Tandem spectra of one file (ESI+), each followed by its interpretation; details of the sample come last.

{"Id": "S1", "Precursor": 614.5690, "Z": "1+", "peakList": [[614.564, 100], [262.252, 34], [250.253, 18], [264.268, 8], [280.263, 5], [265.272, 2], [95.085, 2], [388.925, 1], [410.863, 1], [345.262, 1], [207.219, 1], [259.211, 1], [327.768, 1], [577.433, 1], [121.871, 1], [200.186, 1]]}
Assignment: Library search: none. Formula candidates: C37H76NO5+ 0.90. If C37H76NO5+: peaks explained: 262.252 C18H32N+, 250.253 C17H32N+. Retention time: 3642 s.

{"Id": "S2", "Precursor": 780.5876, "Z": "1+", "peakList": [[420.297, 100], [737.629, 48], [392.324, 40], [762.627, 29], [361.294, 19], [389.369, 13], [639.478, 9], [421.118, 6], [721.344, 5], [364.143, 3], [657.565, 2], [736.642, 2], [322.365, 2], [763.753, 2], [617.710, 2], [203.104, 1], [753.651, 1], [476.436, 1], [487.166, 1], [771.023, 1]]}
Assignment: Tentative composition C45H83NO7P+. Retention time: 3645 s.

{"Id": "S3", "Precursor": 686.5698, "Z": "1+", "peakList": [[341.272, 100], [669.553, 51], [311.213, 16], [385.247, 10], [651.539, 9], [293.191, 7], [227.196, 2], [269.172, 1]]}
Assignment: Tentative composition C43H76NO5+. This scan alone may not settle the call. (p = 0.73). Retention time: 3646 s.

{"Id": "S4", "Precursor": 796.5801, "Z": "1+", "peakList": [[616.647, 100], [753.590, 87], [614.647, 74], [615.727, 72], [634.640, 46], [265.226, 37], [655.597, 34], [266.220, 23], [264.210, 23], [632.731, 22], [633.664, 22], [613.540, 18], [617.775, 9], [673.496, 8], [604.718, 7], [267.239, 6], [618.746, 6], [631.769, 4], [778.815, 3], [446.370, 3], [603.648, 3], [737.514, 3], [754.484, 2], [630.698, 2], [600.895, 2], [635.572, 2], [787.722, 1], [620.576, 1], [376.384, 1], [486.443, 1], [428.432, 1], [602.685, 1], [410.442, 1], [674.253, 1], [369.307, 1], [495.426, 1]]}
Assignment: Tentative composition C43H84NNaO8P+. This scan alone may not settle the call. Much of the strong signal is not assigned to this ion. Retention time: 3648 s.

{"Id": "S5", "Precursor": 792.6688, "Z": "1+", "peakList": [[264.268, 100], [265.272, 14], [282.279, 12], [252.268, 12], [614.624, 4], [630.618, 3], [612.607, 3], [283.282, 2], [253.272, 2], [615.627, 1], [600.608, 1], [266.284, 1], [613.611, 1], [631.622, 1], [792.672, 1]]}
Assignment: Main product ions: 282.279 C18H36NO+, 264.268 C18H34N+, 252.268 C17H34N+. A weak lead: HexCer 42:2;O2, C48H91NO8, [M+H-H2O]+. (p = 0.70). Retention time: 3649 s.

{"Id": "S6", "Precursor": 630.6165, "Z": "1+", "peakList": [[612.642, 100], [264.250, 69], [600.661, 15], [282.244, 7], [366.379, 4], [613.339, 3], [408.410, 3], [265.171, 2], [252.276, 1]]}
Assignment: The ion is C42H80NO2+. This scan alone may not settle the call. Much of the strong signal is not assigned to this ion. Retention time: 3650 s.

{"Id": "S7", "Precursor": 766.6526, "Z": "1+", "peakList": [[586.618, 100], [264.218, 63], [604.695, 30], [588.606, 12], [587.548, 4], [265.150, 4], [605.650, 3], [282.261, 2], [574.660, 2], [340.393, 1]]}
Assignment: The ion is C46H88NO7+. This scan alone may not settle the call. Retention time: 3654 s.

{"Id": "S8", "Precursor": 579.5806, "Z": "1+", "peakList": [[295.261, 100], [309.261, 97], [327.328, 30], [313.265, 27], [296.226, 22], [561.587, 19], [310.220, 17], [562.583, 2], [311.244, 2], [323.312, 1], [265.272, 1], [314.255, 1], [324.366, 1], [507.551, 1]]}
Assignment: The ion is C37H75N2O2+. This scan alone may not settle the call. Retention time: 3655 s.

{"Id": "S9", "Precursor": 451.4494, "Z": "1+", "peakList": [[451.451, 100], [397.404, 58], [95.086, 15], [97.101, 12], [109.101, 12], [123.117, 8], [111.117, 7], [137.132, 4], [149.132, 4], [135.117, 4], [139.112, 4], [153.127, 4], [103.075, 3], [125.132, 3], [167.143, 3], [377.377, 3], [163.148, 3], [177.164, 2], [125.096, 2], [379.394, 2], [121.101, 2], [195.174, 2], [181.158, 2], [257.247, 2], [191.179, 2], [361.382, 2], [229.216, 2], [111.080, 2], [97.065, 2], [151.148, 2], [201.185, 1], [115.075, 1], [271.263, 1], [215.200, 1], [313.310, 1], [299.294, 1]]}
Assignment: Tentative composition C30H59O2+. This ion alone may not settle the call. (p = 0.52). Retention time: 3656 s.

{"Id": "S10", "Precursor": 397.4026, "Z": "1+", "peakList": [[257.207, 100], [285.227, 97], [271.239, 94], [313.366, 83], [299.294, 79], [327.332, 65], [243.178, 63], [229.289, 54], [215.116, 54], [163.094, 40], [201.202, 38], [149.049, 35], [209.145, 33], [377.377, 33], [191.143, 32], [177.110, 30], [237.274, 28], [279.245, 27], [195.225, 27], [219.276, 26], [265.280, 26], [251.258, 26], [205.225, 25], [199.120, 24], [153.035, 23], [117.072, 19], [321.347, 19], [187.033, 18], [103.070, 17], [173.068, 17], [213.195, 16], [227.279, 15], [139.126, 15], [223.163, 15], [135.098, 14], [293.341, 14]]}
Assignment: Tentative composition C26H53O2+. Much of the strong signal is not assigned to this ion. Retention time: 3658 s.

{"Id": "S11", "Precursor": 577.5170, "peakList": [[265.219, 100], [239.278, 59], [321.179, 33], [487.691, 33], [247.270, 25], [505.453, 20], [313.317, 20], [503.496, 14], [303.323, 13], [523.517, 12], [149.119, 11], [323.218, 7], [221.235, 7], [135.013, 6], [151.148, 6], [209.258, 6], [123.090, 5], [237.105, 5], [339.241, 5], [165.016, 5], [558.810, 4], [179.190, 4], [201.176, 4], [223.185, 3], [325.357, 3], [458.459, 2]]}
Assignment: Tentative composition C37H69O4+. This scan alone may not settle the call. Retention time: 3659 s.

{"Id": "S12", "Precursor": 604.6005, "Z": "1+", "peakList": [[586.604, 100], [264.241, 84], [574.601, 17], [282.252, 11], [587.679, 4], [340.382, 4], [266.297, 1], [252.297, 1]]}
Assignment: The ion is C40H78NO2+. This scan alone may not settle the call. Much of the strong signal is not assigned to this ion. Retention time: 3661 s.

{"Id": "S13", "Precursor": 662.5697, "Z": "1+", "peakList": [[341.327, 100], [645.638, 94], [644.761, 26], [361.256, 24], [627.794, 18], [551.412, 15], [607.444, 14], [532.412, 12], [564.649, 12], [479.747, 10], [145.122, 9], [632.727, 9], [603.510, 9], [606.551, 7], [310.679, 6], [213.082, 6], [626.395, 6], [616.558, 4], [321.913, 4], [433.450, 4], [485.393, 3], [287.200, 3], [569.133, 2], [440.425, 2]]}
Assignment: The ion is C41H76NO5+. This scan alone may not settle the call. Retention time: 3680 s.

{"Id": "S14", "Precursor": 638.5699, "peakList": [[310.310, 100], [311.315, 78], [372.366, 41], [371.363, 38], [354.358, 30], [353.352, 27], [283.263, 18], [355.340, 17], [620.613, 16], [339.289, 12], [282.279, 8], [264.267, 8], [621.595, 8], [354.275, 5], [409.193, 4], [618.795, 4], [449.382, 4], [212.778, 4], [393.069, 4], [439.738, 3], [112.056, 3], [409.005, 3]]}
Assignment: Fragments: 339.289 C21H39O3+, 310.310 C20H40NO+, 283.263 C18H35O2+, 282.279 C18H36NO+. Tentative composition C39H76NO5+. Retention time: 3682 s.

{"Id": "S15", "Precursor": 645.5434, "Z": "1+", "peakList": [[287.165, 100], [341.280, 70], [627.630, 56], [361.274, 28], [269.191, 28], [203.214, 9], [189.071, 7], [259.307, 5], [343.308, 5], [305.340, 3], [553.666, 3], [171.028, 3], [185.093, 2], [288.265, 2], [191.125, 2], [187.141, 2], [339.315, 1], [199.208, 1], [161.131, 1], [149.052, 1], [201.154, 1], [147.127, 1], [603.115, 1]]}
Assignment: Peaks explained: 361.274 C23H37O3+, 287.165 C18H23O3+, 269.191 C19H25O+. Tentative composition C41H73O5+. (p = 0.79). Retention time: 3684 s.

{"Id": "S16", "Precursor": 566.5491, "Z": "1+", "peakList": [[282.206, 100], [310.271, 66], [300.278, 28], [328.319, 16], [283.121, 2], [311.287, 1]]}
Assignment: Tentative composition C36H72NO3+. Retention time: 3685 s.

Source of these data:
Source: Mus musculus
Acquired on: LTQ Orbitrap Velos
This injection: method: LC-MS/MS lipidomics, positive mode, C18 150 mm; treatment: wild-type West Nile virus; extract: MPLEx chloroform/methanol, lipid phase; time: 1 days; strain: C57BL/6J; material: brain cortex
Dataset: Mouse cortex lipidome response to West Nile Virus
Tags: omics, lipidomics, WNV
Repository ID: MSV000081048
